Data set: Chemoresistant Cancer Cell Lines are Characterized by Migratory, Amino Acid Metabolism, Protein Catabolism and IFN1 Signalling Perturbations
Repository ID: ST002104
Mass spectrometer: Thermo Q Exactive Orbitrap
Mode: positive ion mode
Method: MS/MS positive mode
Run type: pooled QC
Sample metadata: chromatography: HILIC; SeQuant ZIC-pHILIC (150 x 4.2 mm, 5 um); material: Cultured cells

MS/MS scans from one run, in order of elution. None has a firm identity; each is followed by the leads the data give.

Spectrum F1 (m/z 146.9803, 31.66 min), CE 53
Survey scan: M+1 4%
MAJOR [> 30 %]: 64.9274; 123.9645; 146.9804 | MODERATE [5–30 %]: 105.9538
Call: Likely inorganic or metal-containing ion.

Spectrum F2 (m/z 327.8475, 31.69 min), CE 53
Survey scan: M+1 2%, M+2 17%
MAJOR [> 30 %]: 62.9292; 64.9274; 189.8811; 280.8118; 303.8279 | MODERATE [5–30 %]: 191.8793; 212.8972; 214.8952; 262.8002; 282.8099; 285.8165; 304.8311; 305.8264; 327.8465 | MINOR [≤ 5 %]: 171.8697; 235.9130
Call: Likely inorganic or metal-containing ion.

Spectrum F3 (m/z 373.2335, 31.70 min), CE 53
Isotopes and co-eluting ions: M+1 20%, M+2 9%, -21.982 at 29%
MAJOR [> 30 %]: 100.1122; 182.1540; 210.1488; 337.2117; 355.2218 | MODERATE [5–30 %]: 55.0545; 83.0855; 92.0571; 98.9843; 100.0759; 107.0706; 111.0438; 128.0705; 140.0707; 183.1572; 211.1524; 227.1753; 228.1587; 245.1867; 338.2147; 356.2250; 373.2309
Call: [M+H]+ of C18H32N2O6, probably O=C(O)CCCCC(=O)NCCCCCCNC(=O)CCCCC(=O)O.
Assigned peaks: m/z 55.0545 C4H7+ | m/z 83.0855 C6H11+ | m/z 100.0759 C5H10NO+ | m/z 100.1122 C6H14N+ | m/z 107.0706 C4H11O3+ | m/z 111.0438 C6H7O2+ | m/z 128.0705 C6H10NO2+ | m/z 140.0707 C7H10NO2+ | m/z 182.1540 C11H20NO+ | m/z 210.1488 C12H20NO2+ | m/z 227.1753 C12H23N2O2+ | m/z 228.1587 C12H22NO3+ from *CCCCCCNC(=O)CCCCC(=O)O | m/z 245.1867 C12H25N2O3+ from *NCCCCCCNC(=O)CCCCC(=O)O | m/z 337.2117 C18H29N2O4+ (2 H2O lost) | m/z 373.2309 C18H33N2O6+ (precursor)
Possible structures for C18H32N2O6 [M+H]+ (probability): 76% O=C(O)CCCCC(=O)NCCCCCCNC(=O)CCCCC(=O)O | 24% other

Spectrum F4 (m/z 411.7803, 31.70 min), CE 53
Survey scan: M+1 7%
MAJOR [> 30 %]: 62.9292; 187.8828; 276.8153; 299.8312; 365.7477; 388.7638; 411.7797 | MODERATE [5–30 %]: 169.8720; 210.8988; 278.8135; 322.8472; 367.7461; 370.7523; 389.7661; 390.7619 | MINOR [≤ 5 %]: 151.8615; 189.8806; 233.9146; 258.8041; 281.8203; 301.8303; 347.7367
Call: Likely inorganic or metal-containing ion.

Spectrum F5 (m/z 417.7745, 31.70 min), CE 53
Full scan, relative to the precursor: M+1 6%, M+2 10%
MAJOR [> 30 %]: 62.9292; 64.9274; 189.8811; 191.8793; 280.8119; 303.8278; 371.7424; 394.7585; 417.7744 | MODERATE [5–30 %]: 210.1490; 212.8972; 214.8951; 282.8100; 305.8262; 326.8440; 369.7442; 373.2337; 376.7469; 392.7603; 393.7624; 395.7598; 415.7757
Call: Likely inorganic or metal-containing ion.

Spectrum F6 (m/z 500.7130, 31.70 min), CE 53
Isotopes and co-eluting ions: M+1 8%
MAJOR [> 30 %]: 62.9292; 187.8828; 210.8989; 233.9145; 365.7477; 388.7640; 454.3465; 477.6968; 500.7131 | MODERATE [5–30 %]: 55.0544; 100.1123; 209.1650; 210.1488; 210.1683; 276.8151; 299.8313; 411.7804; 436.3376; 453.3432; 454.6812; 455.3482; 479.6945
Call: Likely inorganic or metal-containing ion.

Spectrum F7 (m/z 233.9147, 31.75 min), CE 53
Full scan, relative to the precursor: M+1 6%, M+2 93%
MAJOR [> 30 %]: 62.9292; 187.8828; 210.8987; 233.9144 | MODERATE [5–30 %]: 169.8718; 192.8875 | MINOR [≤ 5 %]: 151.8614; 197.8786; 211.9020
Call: Likely inorganic or metal-containing ion.

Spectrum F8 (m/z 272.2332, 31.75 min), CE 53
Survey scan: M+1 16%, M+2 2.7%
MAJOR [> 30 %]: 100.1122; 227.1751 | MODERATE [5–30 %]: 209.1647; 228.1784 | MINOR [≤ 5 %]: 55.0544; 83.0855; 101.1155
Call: Tentative formulas, best first: C14H30N3O2+ (73% of fragment height). The first would be C14H29N3O2 as [M+H]+. Assuming C14H30N3O2+: assigned ions: 227.1751 C12H23N2O2+, 209.1647 C12H21N2O+, 100.1122 C6H14N+. Precursor loses C2H7N to 227.1751.

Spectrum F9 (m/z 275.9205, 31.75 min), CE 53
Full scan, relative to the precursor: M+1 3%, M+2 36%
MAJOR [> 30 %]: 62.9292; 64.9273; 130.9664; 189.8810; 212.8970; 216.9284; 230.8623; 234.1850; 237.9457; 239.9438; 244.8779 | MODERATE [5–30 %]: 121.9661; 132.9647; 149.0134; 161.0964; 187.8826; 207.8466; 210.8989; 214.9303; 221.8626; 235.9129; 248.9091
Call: Likely inorganic or metal-containing ion.

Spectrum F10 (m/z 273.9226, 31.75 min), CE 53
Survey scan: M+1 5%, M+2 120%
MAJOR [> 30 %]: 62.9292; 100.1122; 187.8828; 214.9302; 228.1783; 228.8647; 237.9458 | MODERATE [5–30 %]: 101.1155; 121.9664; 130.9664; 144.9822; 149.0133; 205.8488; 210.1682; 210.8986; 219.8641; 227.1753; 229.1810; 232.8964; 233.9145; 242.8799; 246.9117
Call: Likely inorganic or metal-containing ion.

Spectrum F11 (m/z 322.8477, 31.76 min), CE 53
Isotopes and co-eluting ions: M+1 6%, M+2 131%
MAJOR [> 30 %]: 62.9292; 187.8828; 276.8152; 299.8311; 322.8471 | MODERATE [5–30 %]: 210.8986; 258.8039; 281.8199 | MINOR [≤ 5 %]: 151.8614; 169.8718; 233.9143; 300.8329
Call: Likely inorganic or metal-containing ion.

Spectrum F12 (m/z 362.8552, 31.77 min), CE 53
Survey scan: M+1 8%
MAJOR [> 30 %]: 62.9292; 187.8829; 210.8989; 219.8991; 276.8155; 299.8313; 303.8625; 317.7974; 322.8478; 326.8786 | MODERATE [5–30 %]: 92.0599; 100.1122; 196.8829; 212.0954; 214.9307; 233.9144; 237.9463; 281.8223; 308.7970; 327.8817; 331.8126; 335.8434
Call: Likely inorganic or metal-containing ion.

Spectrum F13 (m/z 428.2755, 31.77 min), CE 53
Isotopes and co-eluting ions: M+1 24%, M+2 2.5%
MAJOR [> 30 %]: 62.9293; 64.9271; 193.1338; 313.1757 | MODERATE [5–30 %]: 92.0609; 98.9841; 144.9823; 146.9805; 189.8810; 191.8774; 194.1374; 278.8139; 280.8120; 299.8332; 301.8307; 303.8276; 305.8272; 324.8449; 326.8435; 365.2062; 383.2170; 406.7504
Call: The ion is C21H38N3O6+. Another ion of the same compound would help confirm this. Some main peaks are unassigned, so the spectrum may be mixed.

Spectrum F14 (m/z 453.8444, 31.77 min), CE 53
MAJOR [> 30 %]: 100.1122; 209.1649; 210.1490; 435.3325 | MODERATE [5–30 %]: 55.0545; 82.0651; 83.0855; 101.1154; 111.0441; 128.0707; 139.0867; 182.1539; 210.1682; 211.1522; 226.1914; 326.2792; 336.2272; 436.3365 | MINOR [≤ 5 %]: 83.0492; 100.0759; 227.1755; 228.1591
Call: Fragments with one fitting formula: 139.0867 C7H11N2O+, 128.0707 C6H10NO2+, 111.0441 C6H7O2+, 100.1122 C6H14N+, 83.0855 C6H11+, 82.0651 C5H8N+, 55.0545 C4H7+. The spectrum may be mixed.

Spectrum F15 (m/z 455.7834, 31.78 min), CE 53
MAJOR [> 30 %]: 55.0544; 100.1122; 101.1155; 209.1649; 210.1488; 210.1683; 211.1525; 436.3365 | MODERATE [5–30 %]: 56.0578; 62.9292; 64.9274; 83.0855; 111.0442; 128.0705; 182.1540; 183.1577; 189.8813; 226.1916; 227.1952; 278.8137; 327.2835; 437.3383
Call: Fragments with one fitting formula: 128.0705 C6H10NO2+, 111.0442 C6H7O2+, 100.1122 C6H14N+, 83.0855 C6H11+, 55.0544 C4H7+. The spectrum may be mixed.

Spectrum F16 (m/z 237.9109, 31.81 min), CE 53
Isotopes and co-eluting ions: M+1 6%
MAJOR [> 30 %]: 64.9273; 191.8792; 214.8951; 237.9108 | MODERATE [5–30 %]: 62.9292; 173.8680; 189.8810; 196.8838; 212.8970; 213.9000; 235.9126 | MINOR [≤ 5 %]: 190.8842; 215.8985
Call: Likely inorganic or metal-containing ion.

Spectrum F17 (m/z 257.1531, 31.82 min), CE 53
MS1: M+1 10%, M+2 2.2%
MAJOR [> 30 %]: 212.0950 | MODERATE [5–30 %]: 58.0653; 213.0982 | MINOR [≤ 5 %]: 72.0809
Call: Precursor loses C2H7N to 212.0950. Fragments with one fitting formula: 58.0653 C3H8N+.

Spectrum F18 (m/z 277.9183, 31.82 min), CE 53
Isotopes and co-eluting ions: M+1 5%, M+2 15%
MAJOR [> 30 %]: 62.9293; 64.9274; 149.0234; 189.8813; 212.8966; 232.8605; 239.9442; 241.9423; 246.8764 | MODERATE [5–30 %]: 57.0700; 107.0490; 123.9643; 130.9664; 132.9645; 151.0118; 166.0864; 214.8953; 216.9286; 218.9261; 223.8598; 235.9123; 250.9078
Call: Likely inorganic or metal-containing ion.

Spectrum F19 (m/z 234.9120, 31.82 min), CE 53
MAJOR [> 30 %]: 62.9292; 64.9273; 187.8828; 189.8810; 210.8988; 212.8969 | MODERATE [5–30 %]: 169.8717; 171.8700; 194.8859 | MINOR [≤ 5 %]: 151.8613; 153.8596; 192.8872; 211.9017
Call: Likely inorganic or metal-containing ion. The spectrum may be mixed.

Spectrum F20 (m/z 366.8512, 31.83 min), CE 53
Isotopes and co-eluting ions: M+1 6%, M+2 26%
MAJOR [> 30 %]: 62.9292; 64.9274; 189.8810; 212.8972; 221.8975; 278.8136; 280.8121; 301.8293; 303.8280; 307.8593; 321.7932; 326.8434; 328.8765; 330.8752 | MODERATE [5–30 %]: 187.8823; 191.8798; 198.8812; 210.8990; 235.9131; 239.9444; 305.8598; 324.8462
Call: Likely inorganic or metal-containing ion.

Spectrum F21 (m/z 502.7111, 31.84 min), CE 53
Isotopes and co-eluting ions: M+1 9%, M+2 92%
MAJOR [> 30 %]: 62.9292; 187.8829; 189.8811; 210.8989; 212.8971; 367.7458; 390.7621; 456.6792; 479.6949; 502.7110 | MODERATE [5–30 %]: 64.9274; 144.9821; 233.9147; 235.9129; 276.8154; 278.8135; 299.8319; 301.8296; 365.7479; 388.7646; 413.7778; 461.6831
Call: Likely inorganic or metal-containing ion.

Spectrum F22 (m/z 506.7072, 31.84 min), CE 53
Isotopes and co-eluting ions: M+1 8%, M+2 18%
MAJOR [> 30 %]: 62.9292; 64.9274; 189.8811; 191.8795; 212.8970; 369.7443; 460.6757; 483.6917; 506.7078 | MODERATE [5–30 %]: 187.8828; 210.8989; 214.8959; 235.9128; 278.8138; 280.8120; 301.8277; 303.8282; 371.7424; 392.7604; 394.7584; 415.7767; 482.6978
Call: Likely inorganic or metal-containing ion.
